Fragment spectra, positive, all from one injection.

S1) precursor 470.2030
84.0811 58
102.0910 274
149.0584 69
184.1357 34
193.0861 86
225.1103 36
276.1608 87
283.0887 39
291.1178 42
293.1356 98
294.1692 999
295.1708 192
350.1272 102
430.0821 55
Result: Ion formula probably C22H32NO10+. RT 3.1 min.
Annotated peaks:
  294.1692 = C16H24NO4+ (C6H8O6 lost)
  276.1608 = C16H22NO3+ (C6H10O7 lost)
  193.0861 = C11H13O3+
  102.0910 = C5H12NO+
  84.0811 = C5H10N+

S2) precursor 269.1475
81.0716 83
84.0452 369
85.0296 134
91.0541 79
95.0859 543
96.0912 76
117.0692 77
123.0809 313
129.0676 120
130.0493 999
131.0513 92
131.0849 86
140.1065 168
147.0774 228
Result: Ion C13H21N2O4+, likely [M+H]+ of C13H20N2O4; structure open. Class: Carboxylic acids and derivatives. RT 3.2 min.
Annotated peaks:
  147.0774 = C5H11N2O3+ (C8H10O lost)
  140.1065 = C8H14NO+ (C5H7NO3 lost)
  131.0849 = C10H11+ (C3H10N2O4 lost)
  130.0493 = C5H8NO3+ (C8H13NO lost)
  123.0809 = C8H11O+ (C5H10N2O3 lost)
  117.0692 = C9H9+ (C4H12N2O4 lost)
  95.0859 = C7H11+ (C6H10N2O4 lost)
  91.0541 = C7H7+ (C6H14N2O4 lost)
  84.0452 = C4H6NO+ (C9H15NO3 lost)

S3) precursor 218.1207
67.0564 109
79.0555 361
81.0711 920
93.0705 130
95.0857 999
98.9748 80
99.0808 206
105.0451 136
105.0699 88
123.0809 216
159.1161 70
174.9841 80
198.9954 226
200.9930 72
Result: Ion formula probably C10H20NO2S+. This spectrum alone may not be enough to confirm it. RT 3.2 min.

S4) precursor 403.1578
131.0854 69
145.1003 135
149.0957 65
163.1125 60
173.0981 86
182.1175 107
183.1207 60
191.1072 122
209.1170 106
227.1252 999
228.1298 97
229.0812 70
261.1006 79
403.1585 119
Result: Ion formula probably C16H28NaO10+. RT 3.2 min.
Annotated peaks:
  403.1585 = precursor
  227.1252 = C10H20NaO4+ (C6H8O6 lost)
  209.1170 = C12H17O3+ (C4H11NaO7 lost)
  191.1072 = C12H15O2+
  163.1125 = C11H15O+
  149.0957 = C10H13O+
  145.1003 = C11H13+
  131.0854 = C10H11+

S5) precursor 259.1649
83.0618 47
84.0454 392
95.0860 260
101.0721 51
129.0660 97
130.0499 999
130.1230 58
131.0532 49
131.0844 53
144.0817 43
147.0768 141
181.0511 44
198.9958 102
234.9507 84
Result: Likely Gln-C7:0, CCCCCCC(=O)NC(CCC(N)=O)C(=O)O or a close isomer (C12H22N2O4, [M+H]+). Class: Carboxylic acids and derivatives. RT 3.2 min.
Annotated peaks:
  147.0768 = C5H11N2O3+ (C7H12O lost)
  144.0817 = C10H10N+ (C2H13NO4 lost)
  130.1230 = C7H16NO+ (C5H7NO3 lost)
  130.0499 = C5H8NO3+ (C7H15NO lost)
  129.0660 = C5H9N2O2+ (C7H14O2 lost)
  95.0860 = C7H11+ (C5H12N2O4 lost)
  84.0454 = C4H6NO+ (C8H17NO3 lost)
Possible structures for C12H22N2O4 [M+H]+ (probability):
  Gln-C7:0, CCCCCCC(=O)NC(CCC(N)=O)C(=O)O, p=19%
  4-methylhexanoylglutamine, CCC(C)CCC(=O)NC(CCC(N)=O)C(=O)O, p=14%
  CC(C)CCCC(=O)NC(CCC(N)=O)C(=O)O (in silico), p=5%
  none of these, p=62%

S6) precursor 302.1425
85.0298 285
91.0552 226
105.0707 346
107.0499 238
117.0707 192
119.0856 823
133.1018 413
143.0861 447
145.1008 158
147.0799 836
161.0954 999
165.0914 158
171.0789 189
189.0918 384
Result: Ion formula probably C14H24NO4S+. RT 3.3 min.
Annotated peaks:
  189.0918 = C12H13O2+ (C2H11NO2S lost)
  165.0914 = C10H13O2+ (C4H11NO2S lost)
  161.0954 = C11H13O+ (C3H11NO3S lost)
  147.0799 = C10H11O+ (C4H13NO3S lost)
  145.1008 = C11H13+ (C3H11NO4S lost)
  143.0861 = C11H11+ (C3H13NO4S lost)
  133.1018 = C10H13+ (C4H11NO4S lost)
  119.0856 = C9H11+ (C5H13NO4S lost)
  117.0707 = C9H9+ (C5H15NO4S lost)
  107.0499 = C7H7O+ (C7H17NO3S lost)
  105.0707 = C8H9+ (C6H15NO4S lost)
  91.0552 = C7H7+

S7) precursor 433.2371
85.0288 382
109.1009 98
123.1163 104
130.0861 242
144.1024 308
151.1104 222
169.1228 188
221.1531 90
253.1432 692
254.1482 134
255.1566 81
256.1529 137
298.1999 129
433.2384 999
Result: Ion formula probably C20H37N2O6S+. RT 3.3 min.
Annotated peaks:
  433.2384 = precursor
  298.1999 = C16H28NO4+ (C4H9NO2S lost)
  256.1529 = C13H22NO4+ (C7H15NO2S lost)
  255.1566 = C9H23N2O6+ (C11H14S lost)
  253.1432 = C14H21O4+ (C6H16N2O2S lost)
  221.1531 = C14H21O2+
  169.1228 = C10H17O2+
  144.1024 = C7H14NO2+
  130.0861 = C6H12NO2+
  123.1163 = C9H15+
  109.1009 = C8H13+
  85.0288 = C4H5O2+

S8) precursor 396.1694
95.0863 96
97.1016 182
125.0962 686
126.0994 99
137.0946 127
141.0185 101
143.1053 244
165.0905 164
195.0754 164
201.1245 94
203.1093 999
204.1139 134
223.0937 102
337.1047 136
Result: Ion formula probably C16H30NO8S+. RT 3.3 min.
Annotated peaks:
  203.1093 = C10H19O2S+ (C6H11NO6 lost)
  165.0905 = C10H13O2+
  141.0185 = C6H5O4+
  125.0962 = C8H13O+
  97.1016 = C7H13+
  95.0863 = C7H11+

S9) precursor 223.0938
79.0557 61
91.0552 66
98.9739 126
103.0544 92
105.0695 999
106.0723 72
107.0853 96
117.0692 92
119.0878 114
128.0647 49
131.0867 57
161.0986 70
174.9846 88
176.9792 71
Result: Ion formula probably C10H16NaO4+. RT 3.3 min.
Annotated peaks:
  117.0692 = C9H9+ (CH7NaO4 lost)
  107.0853 = C8H11+ (C2H5NaO4 lost)
  105.0695 = C8H9+ (C2H7NaO4 lost)
  103.0544 = C8H7+ (C2H9NaO4 lost)
  91.0552 = C7H7+ (C3H9NaO4 lost)

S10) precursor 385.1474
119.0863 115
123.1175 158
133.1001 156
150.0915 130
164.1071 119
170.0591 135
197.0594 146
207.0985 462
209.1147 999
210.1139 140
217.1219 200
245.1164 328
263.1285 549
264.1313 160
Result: Ion formula probably C16H26NaO9+. RT 3.4 min.
Annotated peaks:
  263.1285 = C15H19O4+ (CH7NaO5 lost)
  245.1164 = C15H17O3+ (CH9NaO6 lost)
  217.1219 = C14H17O2+ (C2H9NaO7 lost)
  209.1147 = C10H18NaO3+ (C6H8O6 lost)
  207.0985 = C10H16NaO3+ (C6H10O6 lost)
  197.0594 = C13H9O2+ (C3H17NaO7 lost)
  123.1175 = C9H15+
  119.0863 = C9H11+

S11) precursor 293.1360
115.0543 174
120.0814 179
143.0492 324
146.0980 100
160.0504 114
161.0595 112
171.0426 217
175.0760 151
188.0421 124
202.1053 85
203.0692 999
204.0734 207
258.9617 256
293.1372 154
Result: By mass alone: 120.0814 C8H10N+, 115.0543 C9H7+. Possible markers: 120.0814 (phenylalanine immonium). No confident formula. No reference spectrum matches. RT 3.4 min.

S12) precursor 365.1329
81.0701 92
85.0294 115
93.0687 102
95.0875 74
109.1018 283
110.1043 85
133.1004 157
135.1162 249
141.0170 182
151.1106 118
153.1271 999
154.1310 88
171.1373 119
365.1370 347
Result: By mass alone: 135.1162 C10H15+, 133.1004 C10H13+, 109.1018 C8H13+, 85.0294 C4H5O2+, 81.0701 C6H9+. No confident formula. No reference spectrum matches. RT 3.4 min.

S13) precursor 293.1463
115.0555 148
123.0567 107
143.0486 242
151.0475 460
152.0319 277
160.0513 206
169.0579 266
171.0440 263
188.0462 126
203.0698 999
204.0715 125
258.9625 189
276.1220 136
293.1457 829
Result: Likely the lipid FA 8:1 amide of glutamine (C13H22N2O4, [M+Na]+). RT 3.5 min.
Annotated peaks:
  293.1457 = precursor
  276.1220 = C13H19NNaO4+ (NH3 lost)
  169.0579 = C5H10N2NaO3+ (C8H12O lost)
  160.0513 = C10H8O2+•
  152.0319 = C5H7NNaO3+ (C8H15NO lost)
  151.0475 = C5H8N2NaO2+ (C8H14O2 lost)
  143.0486 = C10H7O+ (C3H15N2NaO3 lost)

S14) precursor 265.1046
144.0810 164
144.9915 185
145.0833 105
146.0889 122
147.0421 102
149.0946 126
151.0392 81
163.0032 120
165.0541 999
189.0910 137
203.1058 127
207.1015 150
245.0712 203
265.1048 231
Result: Ion formula probably C12H18NaO5+. This scan alone may not settle the call. RT 3.5 min.
Annotated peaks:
  265.1048 = precursor
  207.1015 = C12H15O3+ (H3NaO2 lost)
  189.0910 = C12H13O2+ (H5NaO3 lost)
  165.0541 = C9H9O3+ (C3H9NaO2 lost)
  151.0392 = C8H7O3+ (C4H11NaO2 lost)
  149.0946 = C8H14NaO+ (C4H4O4 lost)
  147.0421 = C7H8NaO2+ (C5H10O3 lost)

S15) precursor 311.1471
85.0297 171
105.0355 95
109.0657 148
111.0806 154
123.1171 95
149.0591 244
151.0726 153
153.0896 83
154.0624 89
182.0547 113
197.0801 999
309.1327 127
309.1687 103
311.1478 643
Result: Ion formula probably C16H23O6+. This scan alone may not settle the call. RT 3.6 min.
Annotated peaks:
  311.1478 = precursor
  197.0801 = C10H13O4+ (C6H10O2 lost)
  149.0591 = C9H9O2+ (C7H14O4 lost)
  123.1171 = C9H15+ (C7H8O6 lost)
  111.0806 = C7H11O+
  109.0657 = C7H9O+
Possible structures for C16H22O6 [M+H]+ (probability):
  CC1=C(C(=O)O)OC2OC3(C)CCC4C(C)CCC1C24OO3, p=15%
  CC1CCC2C(C3CO3)C(=O)OC3OC4(C)CCC1C32OO4, p=7%
  none of these, p=78%

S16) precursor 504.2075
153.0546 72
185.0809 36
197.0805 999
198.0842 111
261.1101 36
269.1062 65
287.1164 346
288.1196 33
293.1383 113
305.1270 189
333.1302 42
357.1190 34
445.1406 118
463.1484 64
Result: Ion formula probably C22H34NO12+. RT 3.6 min.
Annotated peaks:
  305.1270 = C16H19NO5+•
  293.1383 = C16H21O5+
  197.0805 = C10H13O4+
  153.0546 = C8H9O3+

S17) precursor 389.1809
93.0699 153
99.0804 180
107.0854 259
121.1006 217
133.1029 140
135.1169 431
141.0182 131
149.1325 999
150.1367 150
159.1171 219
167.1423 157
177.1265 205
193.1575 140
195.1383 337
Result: Ion formula probably C18H29O9+. RT 3.6 min.
Annotated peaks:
  195.1383 = C12H19O2+ (C6H10O7 lost)
  193.1575 = C13H21O+ (C5H8O8 lost)
  177.1265 = C12H17O+
  167.1423 = C11H19O+
  159.1171 = C12H15+
  149.1325 = C11H17+
  141.0182 = C6H5O4+
  135.1169 = C10H15+
  121.1006 = C9H13+
  107.0854 = C8H11+
  99.0804 = C6H11O+
  93.0699 = C7H9+

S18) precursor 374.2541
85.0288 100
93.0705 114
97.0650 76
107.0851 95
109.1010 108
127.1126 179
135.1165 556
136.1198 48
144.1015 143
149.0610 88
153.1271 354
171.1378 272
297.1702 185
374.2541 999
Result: Ion C19H36NO6+, likely [M+H]+ of C19H35NO6; structure open. RT 3.7 min.
Annotated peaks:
  374.2541 = precursor
  297.1702 = C16H25O5+ (C3H11NO lost)
  171.1378 = C10H19O2+
  153.1271 = C10H17O+
  144.1015 = C7H14NO2+
  135.1165 = C10H15+
  127.1126 = C8H15O+
  109.1010 = C8H13+
  107.0851 = C8H11+
  97.0650 = C6H9O+
  93.0705 = C7H9+
  85.0288 = C4H5O2+
Possible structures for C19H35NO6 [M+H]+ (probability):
  CCCCCC(O)C1CCC(CC(=O)OC(CC(=O)[O-])C[N+](C)(C)C)O1 (in silico), p=12%
  none of these, p=88%

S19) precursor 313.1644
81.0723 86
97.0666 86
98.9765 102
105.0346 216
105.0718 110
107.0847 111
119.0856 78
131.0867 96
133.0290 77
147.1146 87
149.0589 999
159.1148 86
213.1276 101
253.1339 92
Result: Ion C16H25O6+, likely [M+H]+ of C16H24O6; structure open. RT 3.8 min.
Annotated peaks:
  213.1276 = C15H17O+ (CH8O5 lost)
  149.0589 = C9H9O2+ (C7H16O4 lost)
  133.0290 = C8H5O2+ (C8H20O4 lost)
  119.0856 = C9H11+ (C7H14O6 lost)
  107.0847 = C8H11+

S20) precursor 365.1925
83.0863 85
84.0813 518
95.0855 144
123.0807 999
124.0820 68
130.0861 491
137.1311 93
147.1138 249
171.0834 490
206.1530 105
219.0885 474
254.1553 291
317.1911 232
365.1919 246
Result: Ion C16H33N2O3S2+, likely [M+H]+ of C16H32N2O3S2; structure open. RT 3.8 min.
Annotated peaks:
  317.1911 = C15H29N2O3S+ (CH4S lost)
  219.0885 = C10H19OS2+ (C6H14N2O2 lost)
  206.1530 = C13H20NO+ (C3H13NO2S2 lost)
  171.0834 = C9H15OS+ (C7H18N2O2S lost)
  130.0861 = C6H12NO2+
  123.0807 = C8H11O+
  95.0855 = C7H11+
  84.0813 = C5H10N+
  83.0863 = C6H11+
Possible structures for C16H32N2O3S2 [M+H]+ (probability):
  CSCCC(CCCCC(=O)NCCCCC(N)C(=O)O)SC (in silico), p=18%
  none of these, p=82%

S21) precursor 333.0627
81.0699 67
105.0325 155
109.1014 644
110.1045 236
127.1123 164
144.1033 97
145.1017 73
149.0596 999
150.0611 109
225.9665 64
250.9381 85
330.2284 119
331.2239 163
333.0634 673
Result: Likely Sulfadimethoxine, COc1cc(NS(=O)(=O)c2ccc(N)cc2)nc(OC)n1 (C12H14N4O4S, [M+Na]+). Another ion of the same compound would help confirm this. RT 3.8 min.
Annotated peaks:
  333.0634 = precursor
  149.0596 = C9H9O2+ (C3H5N4NaO2S lost)
  109.1014 = C8H13+
  105.0325 = C7H5O+
  81.0699 = C6H9+

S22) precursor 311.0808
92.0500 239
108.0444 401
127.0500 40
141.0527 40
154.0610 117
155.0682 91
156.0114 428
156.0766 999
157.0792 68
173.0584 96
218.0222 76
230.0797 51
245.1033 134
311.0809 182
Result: Likely Sulfadimethoxine, COc1cc(NS(=O)(=O)c2ccc(N)cc2)nc(OC)n1 (C12H14N4O4S, [M+H]+). RT 3.8 min.
Annotated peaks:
  311.0809 = precursor
  245.1033 = C12H13N4O2+ (H2O2S lost)
  218.0222 = C6H8N3O4S+ (piece *S(=O)(=O)Nc1cc(OC)nc(OC)n1)
  156.0766 = C6H10N3O2+ (piece *Nc1cc(OC)nc(OC)n1)
  156.0114 = C6H6NO2S+ (piece *S(=O)(=O)c1ccc(N)cc1)
  154.0610 = C6H8N3O2+ (piece *Nc1cc(OC)nc(OC)n1)
  108.0444 = C6H6NO+
  92.0500 = C6H6N+ (piece *c1ccc(N)cc1)
Possible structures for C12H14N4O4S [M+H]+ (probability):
  Sulfadimethoxine, COc1cc(NS(=O)(=O)c2ccc(N)cc2)nc(OC)n1, p=79%
  sulphamoprine, COc1cc(OC)nc(NS(=O)(=O)c2ccc(N)cc2)n1, p=9%
  Sulfadoxine, COc1ncnc(NS(=O)(=O)c2ccc(N)cc2)c1OC, p=5%
  none of these, p=7%

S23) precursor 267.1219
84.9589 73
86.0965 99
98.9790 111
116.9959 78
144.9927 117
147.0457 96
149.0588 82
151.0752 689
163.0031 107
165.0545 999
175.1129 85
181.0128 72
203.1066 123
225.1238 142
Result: Ion C14H19O5+, likely [M+H]+ of C14H18O5; structure open. RT 3.9 min.
Annotated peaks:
  203.1066 = C13H15O2+ (CH2O2 + H2O lost)
  181.0128 = C8H5O5+ (C6H14 lost)
  165.0545 = C9H9O3+ (C5H10O2 lost)
  151.0752 = C9H11O2+ (C5H8O3 lost)
  149.0588 = C9H9O2+ (C5H10O3 lost)

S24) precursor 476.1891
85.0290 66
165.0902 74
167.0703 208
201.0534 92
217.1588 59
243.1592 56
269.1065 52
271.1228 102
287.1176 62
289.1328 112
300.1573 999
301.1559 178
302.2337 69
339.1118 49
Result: Ion formula probably C22H31NNaO9+. Another ion of the same compound would help confirm this. RT 3.9 min.
Annotated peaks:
  300.1573 = C16H23NNaO3+ (C6H8O6 lost)
  243.1592 = C13H23O4+
  217.1588 = C15H21O+
  167.0703 = C9H11O3+
  165.0902 = C10H13O2+
  85.0290 = C4H5O2+

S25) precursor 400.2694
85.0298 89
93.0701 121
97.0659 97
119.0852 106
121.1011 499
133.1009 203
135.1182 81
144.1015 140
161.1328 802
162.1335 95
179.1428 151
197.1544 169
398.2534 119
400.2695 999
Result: A weak lead: CAR 14:2;O2, C21H37NO6, [M+H]+. RT 3.9 min.
Annotated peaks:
  400.2695 = precursor
  197.1544 = C12H21O2+
  179.1428 = C12H19O+
  161.1328 = C12H17+
  144.1015 = C7H14NO2+
  133.1009 = C10H13+
  121.1011 = C9H13+
  119.0852 = C9H11+
  93.0701 = C7H9+

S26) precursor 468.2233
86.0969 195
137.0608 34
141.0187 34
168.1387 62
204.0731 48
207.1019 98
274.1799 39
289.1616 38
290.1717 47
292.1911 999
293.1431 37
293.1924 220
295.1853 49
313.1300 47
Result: Ion C23H34NO9+, likely [M+H]+ of C23H33NO9; structure open. RT 3.9 min.
Annotated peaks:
  313.1300 = C15H21O7+ (C8H13NO2 lost)
  292.1911 = C17H26NO3+ (C6H8O6 lost)
  207.1019 = C12H15O3+
  168.1387 = C10H18NO+
  86.0969 = C5H12N+
Possible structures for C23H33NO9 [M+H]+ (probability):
  COc1cc(CCCCC(=O)N2CCCCC2)ccc1OC1OC(C(=O)O)C(O)C(O)C1O (in silico), p=20%
  none of these, p=80%

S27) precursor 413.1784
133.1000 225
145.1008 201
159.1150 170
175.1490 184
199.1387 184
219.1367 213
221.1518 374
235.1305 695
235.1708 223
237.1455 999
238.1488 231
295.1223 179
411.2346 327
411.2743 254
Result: Neutral losses: C6H8O6 to 237.1455. By mass alone: 145.1008 C11H13+. No confident formula. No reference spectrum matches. RT 4.0 min.

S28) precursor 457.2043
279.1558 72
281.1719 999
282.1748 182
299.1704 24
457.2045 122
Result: Ion C20H34NaO10+, likely [M+Na]+ of C20H34O10; structure open. Another ion of the same compound would help confirm this. RT 4.0 min.
Annotated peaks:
  457.2045 = precursor
  281.1719 = C14H26NaO4+ (C6H8O6 lost)
  279.1558 = C14H24NaO4+ (C6H10O6 lost)

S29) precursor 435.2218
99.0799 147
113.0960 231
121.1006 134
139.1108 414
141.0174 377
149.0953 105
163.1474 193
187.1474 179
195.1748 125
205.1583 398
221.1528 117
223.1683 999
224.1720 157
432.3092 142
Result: Ion C20H35O10+, likely [M+H]+ of C20H34O10; structure open. RT 4.0 min.
Annotated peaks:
  223.1683 = C14H23O2+
  221.1528 = C14H21O2+
  205.1583 = C14H21O+
  195.1748 = C13H23O+
  187.1474 = C14H19+
  163.1474 = C12H19+
  149.0953 = C10H13O+
  141.0174 = C6H5O4+
  139.1108 = C9H15O+
  121.1006 = C9H13+
  113.0960 = C7H13O+
  99.0799 = C6H11O+

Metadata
Species: Homo sapiens
Instrument: impact
Preparation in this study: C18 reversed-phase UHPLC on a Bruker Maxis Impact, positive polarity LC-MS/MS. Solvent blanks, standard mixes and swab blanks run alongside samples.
Clinical group: non-type 1 diabetes
Material: Urine
Method: C18 RP-UHPLC, positive mode, Bruker Maxis Impact
Title: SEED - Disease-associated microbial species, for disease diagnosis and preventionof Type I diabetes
